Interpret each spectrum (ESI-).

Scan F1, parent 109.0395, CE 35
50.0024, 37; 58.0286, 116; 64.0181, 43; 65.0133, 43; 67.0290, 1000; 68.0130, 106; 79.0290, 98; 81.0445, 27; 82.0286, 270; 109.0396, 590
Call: Neutral losses: HCN to 82.0286, C2H2O to 67.0290. Fragments with one fitting formula: 82.0286 C4H4NO-, 79.0290 C4H3N2-, 68.0130 C3H2NO-, 67.0290 C3H3N2-. Elutes at 22.2 min.

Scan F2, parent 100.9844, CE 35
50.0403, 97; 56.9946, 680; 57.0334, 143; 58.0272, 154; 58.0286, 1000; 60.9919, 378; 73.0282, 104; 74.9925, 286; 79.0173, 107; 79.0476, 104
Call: Neutral losses: CO2 to 56.9946. Elutes at 22.4 min.

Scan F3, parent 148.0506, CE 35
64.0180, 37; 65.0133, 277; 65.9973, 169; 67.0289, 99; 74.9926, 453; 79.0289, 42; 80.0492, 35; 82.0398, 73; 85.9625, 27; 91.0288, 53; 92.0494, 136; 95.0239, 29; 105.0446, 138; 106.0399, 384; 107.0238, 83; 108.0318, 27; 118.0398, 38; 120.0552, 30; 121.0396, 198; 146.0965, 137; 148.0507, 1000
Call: Neutral losses: HCN to 121.0396, C2H2O to 106.0399, HNCO to 105.0446. Fragments with one fitting formula: 120.0552 C6H6N3-, 118.0398 C6H4N3-, 106.0399 C5H4N3-, 105.0446 C6H5N2-, 95.0239 C4H3N2O-, 92.0494 C6H6N-, 91.0288 C5H3N2-, 82.0398 C3H4N3-, 80.0492 C5H6N-, 79.0289 C4H3N2-, 67.0289 C3H3N2-, 64.0180 C4H2N-. Elutes at 22.2 min.

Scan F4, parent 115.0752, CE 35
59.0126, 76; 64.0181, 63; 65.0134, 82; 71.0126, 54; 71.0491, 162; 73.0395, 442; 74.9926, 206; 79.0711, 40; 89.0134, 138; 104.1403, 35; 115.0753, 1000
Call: Neutral losses: C4H8 to 59.0126. Fragments with one fitting formula: 73.0395 C2H5N2O-, 71.0126 C3H3O2-. Elutes at 22.3 min.

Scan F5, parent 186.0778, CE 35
65.0133, 197 C3HN2-; 65.0150, 26; 65.9104, 23; 65.9974, 43; 66.0086, 44; 77.0134, 39; 80.9157, 71; 89.0133, 60; 90.9703, 39; 91.0290, 50 C5H3N2-; 105.0447, 28; 106.0400, 105 C5H4N3-; 113.9548, 27; 116.0245, 47; 117.0447, 73 C7H5N2-; 118.0400, 73 C6H4N3-; 118.0593, 26; 119.0237, 37; 120.0555, 139 C6H6N3-; 121.0509, 1000 C5H5N4-; 124.9419, 25; 130.0401, 55 C7H4N3-; 131.0352, 44; 132.0559, 172 C7H6N3-; 133.0399, 40; 142.0401, 33; 144.0436, 56; 144.0559, 222 C8H6N3-; 145.0512, 101 C7H5N4-; 159.0307, 68; 159.0557, 61; 159.0668, 416 C8H7N4-; 160.0509, 109; 186.0779, 387 C9H8N5- precursor
Call: C9H8N5-; most likely C9H9N5 as [M-H]-. No structure assigned. A better scan would help confirm this. Elutes at 22.2 min.

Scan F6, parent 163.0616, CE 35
56.9946, 722; 65.0133, 155 C3HN2-; 65.9973, 83 C3NO-; 66.0085, 52; 67.0289, 34; 68.0130, 21; 77.0134, 30; 81.0445, 103 C4H5N2-; 82.0399, 404 C3H4N3-; 83.0239, 43 C3H3N2O-; 92.0243, 35; 93.0446, 30; 94.0287, 27; 95.0239, 29; 95.0603, 73 C5H7N2-; 97.0396, 57 C4H5N2O-; 106.0399, 50 C5H4N3-; 108.0556, 21; 109.0394, 49 C5H5N2O-; 118.0400, 29; 118.9918, 20; 119.0240, 39; 120.0431, 67; 120.0556, 162 C6H6N3-; 121.0399, 184 C6H5N2O-; 121.0509, 1000 C5H5N4-; 122.0348, 63 C5H4N3O-; 122.9665, 294; 133.0508, 21; 134.0350, 21; 136.0507, 346 C6H6N3O-; 137.0348, 23; 140.9772, 199; 146.0350, 78 C7H4N3O-; 163.0618, 346 C7H7N4O- precursor
Call: Best ion formula, uncertain: C7H7N4O-. The call may need more than this one scan. Elutes at 22.3 min.

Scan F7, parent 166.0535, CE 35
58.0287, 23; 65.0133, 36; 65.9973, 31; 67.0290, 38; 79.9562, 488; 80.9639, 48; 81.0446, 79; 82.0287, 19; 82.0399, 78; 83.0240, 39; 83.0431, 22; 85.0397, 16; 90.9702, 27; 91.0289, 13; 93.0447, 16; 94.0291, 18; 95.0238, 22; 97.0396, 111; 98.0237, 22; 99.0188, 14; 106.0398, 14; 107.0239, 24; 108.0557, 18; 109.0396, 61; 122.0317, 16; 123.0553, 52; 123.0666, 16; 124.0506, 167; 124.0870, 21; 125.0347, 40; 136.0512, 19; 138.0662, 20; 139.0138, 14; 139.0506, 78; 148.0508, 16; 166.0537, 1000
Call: Unknown. Elutes at 22.3 min.

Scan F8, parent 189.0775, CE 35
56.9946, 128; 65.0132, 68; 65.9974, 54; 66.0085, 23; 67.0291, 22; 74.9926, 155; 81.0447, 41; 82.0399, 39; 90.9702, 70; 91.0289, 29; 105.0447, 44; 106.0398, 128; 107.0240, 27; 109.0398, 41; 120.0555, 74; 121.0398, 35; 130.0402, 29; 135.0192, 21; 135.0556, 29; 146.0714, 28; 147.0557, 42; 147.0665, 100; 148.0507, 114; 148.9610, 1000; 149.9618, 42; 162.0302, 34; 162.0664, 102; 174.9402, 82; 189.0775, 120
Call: Fragments with one fitting formula: 147.0665 C7H7N4-, 120.0555 C6H6N3-, 106.0398 C5H4N3-. Elutes at 22.4 min.

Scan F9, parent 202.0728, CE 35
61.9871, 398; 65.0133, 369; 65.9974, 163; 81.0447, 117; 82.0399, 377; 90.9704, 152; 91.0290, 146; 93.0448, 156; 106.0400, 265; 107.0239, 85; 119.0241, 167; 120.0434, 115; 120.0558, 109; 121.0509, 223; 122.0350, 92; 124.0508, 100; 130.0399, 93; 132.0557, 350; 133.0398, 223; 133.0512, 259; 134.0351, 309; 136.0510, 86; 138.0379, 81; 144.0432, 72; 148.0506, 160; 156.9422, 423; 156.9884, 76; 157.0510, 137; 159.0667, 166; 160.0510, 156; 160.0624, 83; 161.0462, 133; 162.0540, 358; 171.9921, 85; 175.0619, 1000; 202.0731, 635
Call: Neutral losses: HNCO to 159.0667, CH3NO to 157.0510. Fragments with one fitting formula: 132.0557 C7H6N3-, 130.0399 C7H4N3-, 124.0508 C5H6N3O-, 122.0350 C5H4N3O-, 121.0509 C5H5N4-, 120.0558 C6H6N3-, 106.0400 C5H4N3-, 93.0448 C5H5N2-, 91.0290 C5H3N2-, 82.0399 C3H4N3-, 81.0447 C4H5N2-. Elutes at 22.4 min.

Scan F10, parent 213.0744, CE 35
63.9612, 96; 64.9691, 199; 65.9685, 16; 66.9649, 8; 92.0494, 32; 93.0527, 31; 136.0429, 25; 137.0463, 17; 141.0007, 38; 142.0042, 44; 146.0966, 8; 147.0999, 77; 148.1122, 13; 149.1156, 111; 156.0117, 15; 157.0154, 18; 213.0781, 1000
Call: Fragments with one fitting formula: 92.0494 C6H6N-. The spectrum may be mixed. Elutes at 22.2 min.

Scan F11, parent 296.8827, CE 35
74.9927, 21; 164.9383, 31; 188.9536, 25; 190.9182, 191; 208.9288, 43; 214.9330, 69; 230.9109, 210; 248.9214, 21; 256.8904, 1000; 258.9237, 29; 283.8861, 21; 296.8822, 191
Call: Likely inorganic or metal-containing ion. Elutes at 22.5 min.

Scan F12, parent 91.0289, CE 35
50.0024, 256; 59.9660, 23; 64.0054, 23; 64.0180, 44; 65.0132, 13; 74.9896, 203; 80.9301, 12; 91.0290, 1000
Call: Fragments with one fitting formula: 64.0180 C4H2N-. The spectrum may be mixed. Elutes at 22.4 min.

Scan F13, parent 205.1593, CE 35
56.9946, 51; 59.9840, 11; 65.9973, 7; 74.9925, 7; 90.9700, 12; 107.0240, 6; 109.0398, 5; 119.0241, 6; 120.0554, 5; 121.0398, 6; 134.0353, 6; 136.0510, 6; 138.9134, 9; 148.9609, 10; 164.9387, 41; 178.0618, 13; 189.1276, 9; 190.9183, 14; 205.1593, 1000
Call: No annotation. Elutes at 22.4 min.

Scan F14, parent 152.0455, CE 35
58.0287, 211 C2H4NO-; 65.0134, 171 C3HN2-; 65.9974, 321 C3NO-; 66.0086, 232; 67.0290, 638 C3H3N2-; 68.0130, 268 C3H2NO-; 74.9926, 101; 78.9176, 76; 78.9579, 528; 81.0446, 971 C4H5N2-; 82.0287, 453 C4H4NO-; 82.0398, 445 C3H4N3-; 83.0240, 279 C3H3N2O-; 93.0083, 112 C4HN2O-; 94.8721, 88; 95.0240, 265 C4H3N2O-; 95.0602, 123; 98.0238, 126 C4H4NO2-; 105.1115, 79; 106.0402, 135 C5H4N3-; 107.0241, 154 C5H3N2O-; 109.0395, 842 C5H5N2O-; 110.0236, 450 C5H4NO2-; 110.0349, 769 C4H4N3O-; 110.0713, 351; 111.0189, 371 C4H3N2O2-; 111.0554, 235; 112.0268, 99 C4H4N2O2-•; 119.8796, 78; 122.0352, 280 C5H4N3O-; 124.0506, 323 C5H6N3O-; 125.0345, 709 C5H5N2O2-; 130.1451, 89; 134.0350, 593 C6H4N3O-; 152.0457, 1000 C6H6N3O2- precursor
Call: Best ion formula, uncertain: C6H6N3O2-. Elutes at 22.3 min.

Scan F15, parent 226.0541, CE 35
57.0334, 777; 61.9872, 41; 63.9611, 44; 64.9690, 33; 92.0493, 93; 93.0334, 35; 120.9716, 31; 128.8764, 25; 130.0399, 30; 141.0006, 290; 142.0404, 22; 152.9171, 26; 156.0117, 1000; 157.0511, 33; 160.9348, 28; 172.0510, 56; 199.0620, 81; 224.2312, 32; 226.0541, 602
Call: Fragments with one fitting formula: 92.0493 C6H6N-, 57.0334 C3H5O-. Elutes at 22.5 min.

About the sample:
Mass spectrometer: Q Exactive
Setting: Puget Sound seawater, 8 m depth, summer
Latitude and longitude as deposited: 48.15 N, 123.01 W
Method: HILIC negative mode DDA
Time: 24 hours
Treatment: 13C7,15N-labelled homarine
Dose: 90 nM
Material: marine particulate matter on filter
Study: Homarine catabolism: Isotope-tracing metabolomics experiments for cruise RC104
